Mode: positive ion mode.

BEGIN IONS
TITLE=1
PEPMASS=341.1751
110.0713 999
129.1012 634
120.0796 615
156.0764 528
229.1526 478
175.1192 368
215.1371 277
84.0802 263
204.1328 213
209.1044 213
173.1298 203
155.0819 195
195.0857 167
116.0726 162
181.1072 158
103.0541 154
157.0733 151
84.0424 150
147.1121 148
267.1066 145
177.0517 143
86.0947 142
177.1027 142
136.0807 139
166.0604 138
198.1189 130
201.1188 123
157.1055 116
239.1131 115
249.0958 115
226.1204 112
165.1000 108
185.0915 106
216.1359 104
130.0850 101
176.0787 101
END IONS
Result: By mass alone: 147.1121 C6H15N2O2+, 103.0541 C8H7+, 84.0802 C5H10N+. Commonly read as 84.0802 (lysine or pipecolate immonium), though other structures fit. Elutes at 3.9 min.

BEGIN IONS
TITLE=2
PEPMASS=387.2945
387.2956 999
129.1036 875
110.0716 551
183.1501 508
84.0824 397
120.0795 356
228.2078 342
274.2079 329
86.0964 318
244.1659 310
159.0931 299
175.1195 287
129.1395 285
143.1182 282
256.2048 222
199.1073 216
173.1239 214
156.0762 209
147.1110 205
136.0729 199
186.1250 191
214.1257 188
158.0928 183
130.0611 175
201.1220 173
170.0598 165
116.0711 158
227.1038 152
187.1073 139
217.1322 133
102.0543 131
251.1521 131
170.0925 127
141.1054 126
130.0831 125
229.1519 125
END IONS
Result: By mass alone: 143.1182 C7H15N2O+, 129.1395 C7H17N2+, 116.0711 C5H10NO2+, 102.0543 C4H8NO2+, 86.0964 C5H12N+. Commonly read as 86.0964 (leucine or isoleucine immonium), though other structures fit. Elutes at 3.9 min.

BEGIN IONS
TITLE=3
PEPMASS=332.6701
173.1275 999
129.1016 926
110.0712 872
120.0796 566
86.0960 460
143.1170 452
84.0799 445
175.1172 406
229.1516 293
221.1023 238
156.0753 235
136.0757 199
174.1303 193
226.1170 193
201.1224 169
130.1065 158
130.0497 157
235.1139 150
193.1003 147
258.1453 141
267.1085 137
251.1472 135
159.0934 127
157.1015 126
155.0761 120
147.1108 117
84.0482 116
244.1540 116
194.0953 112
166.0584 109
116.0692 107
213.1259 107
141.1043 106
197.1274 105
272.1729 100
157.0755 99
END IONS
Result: By mass alone: 130.0497 C5H8NO3+, 116.0692 C5H10NO2+, 86.0960 C5H12N+, 84.0799 C5H10N+. Commonly read as 86.0960 (leucine or isoleucine immonium), 84.0799 (lysine or pipecolate immonium), though other structures fit. Elutes at 3.9 min.

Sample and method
Organism or sample type: Mus musculus
Instrument: maXis
This injection: method: C18 reverse phase, ESI positive, maXis Impact HD; extract: methanol-water (7:3); health: healthy; background: antibiotic treated (ampicillin, vancomycin, neomycin, metronidazole); treatment: gavage of Taurocholic acid; material: jejunum
Project: Antibiotic Mice All Tissue
